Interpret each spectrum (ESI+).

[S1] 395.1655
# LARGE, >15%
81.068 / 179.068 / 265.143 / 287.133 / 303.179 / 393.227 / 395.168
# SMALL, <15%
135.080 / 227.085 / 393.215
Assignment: Best ion formula, uncertain: C18H28NaO8+. Another ion of the same compound would help confirm this. RT 277 s.

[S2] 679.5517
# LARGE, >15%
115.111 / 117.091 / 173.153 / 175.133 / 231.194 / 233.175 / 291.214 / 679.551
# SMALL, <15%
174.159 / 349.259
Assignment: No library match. Formula: undetermined. RT 567 s.

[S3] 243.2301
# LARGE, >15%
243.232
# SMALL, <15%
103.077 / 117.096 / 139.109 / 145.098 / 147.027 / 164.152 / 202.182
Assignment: Composition C15H31O2+; not identified further. This scan alone may not settle the call. RT 483 s.

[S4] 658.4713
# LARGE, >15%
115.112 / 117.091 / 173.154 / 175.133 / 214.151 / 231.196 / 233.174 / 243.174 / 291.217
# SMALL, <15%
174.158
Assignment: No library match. Formula: undetermined. RT 553 s.

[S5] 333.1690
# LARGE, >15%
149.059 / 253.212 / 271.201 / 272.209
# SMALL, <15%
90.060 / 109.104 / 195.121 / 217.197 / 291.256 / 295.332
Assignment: [M+Na]+ of C14H30O5S; probably C12-ae1s (tentative), CCCCCCCCCCCCOCCOS(=O)(=O)O or a near isomer. Confidence 0.72. RT 343 s.
Candidates for C14H30O5S [M+Na]+, with the chance of each: C12-ae1s (tentative), CCCCCCCCCCCCOCCOS(=O)(=O)O: 0.72; none of these: 0.28
Annotated peaks: m/z 253.212 C14H30NaO2+ (SO3 lost)

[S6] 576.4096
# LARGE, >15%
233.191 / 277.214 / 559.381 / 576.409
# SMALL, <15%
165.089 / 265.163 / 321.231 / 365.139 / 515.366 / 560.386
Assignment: Best ion formula, uncertain: C30H58NO9+. The call may need more than this one scan. RT 367 s.

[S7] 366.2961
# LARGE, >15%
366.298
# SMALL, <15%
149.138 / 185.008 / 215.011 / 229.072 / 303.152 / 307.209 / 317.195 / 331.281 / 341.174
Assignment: Composition C20H41NNaO3+; not identified further. Another ion of the same compound would help confirm this. RT 399 s.

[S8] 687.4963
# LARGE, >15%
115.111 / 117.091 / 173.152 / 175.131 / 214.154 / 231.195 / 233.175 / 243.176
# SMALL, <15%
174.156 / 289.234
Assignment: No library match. Tentative formulas, best first: C45H67O5+, score 0.25. RT 566 s.

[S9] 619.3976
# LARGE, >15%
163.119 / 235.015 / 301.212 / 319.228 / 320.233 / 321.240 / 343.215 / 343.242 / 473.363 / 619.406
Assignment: Best ion formula, uncertain: C30H60NaO11+. Another ion of the same compound would help confirm this. RT 381 s.

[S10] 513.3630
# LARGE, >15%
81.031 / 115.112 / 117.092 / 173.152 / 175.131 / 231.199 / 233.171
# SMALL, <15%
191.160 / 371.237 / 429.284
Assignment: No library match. Formula: undetermined. Low-mass fragments fit 117.092 C6H13O2+. RT 499 s.

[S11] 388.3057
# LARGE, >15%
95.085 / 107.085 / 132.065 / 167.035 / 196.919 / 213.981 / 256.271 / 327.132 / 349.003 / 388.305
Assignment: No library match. Formula: undetermined. Low-mass fragments fit 132.065 C5H10NO3+, 95.085 C7H11+. RT 301 s.

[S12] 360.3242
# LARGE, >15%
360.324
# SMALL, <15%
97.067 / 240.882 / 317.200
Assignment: Composition C22H43NNaO+; not identified further. Another ion of the same compound would help confirm this. RT 507 s.

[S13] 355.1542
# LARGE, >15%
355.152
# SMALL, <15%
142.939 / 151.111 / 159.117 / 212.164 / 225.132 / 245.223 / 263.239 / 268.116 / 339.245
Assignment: Best ion formula, uncertain: C21H23O5+. The call may need more than this one scan. RT 343 s.

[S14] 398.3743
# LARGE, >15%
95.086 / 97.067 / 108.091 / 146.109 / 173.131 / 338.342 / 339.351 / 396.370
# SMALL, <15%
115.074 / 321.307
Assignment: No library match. Formula: undetermined. Low-mass fragments fit 95.086 C7H11+. RT 508 s.

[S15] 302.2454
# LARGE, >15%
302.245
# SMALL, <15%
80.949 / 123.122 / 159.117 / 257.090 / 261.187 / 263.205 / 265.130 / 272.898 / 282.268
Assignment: Composition C18H33NNaO+; not identified further. Another ion of the same compound would help confirm this. RT 410 s.

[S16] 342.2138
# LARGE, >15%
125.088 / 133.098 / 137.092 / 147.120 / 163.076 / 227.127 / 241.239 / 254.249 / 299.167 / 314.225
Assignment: Best ion formula, uncertain: C14H32NO8+. The call may need more than this one scan. RT 324 s.

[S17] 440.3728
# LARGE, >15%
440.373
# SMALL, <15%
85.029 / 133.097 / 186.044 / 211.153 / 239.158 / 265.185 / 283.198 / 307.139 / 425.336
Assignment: Best ion formula, uncertain: C26H50NO4+. RT 406 s.

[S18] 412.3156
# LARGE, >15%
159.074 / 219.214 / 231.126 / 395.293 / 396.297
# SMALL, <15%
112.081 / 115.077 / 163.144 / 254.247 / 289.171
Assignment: Ion C22H42N3O4+, likely [M+H]+ of C22H41N3O4; structure open. RT 351 s.

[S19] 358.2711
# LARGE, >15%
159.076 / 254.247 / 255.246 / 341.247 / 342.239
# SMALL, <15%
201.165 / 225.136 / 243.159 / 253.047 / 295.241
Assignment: Ion C18H36N3O4+, likely [M+H]+ of C18H35N3O4; structure open. Class: Carboxylic acids and derivatives. This scan alone may not settle the call. Confidence 0.87. RT 296 s.
Candidates for C18H35N3O4 [M+H]+, with the chance of each: Citrulline-C12:0, CCCCCCCCCCCC(=O)NC(CCCNC(N)=O)C(=O)O (in silico): 0.11; none of these: 0.89
Annotated peaks: m/z 342.239 C17H32N3O4+ (CH4 lost); m/z 254.247 C16H32NO+ (C2H4N2O3 lost); m/z 243.159 C13H23O4+ (C5H13N3 lost); m/z 201.165 C15H21+ (C3H15N3O4 lost); m/z 159.076 C6H11N2O3+ (C12H25NO lost)

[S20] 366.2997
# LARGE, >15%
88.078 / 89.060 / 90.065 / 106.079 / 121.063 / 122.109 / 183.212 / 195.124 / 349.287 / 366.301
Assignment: Best ion formula, uncertain: C22H40NO3+. RT 364 s.

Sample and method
Source: Homo sapiens
Instrument: maXis
Preparation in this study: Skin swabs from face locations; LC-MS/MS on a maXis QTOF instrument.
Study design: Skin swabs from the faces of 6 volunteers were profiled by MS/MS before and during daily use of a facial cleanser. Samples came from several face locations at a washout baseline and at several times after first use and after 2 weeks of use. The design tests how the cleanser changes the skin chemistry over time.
Material: facial skin swab
Time: day 14, 84 hours after use
Treatment: Colgate facial cleanser
Title: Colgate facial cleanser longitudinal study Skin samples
Keywords: Facial cleanser, skin, temporal
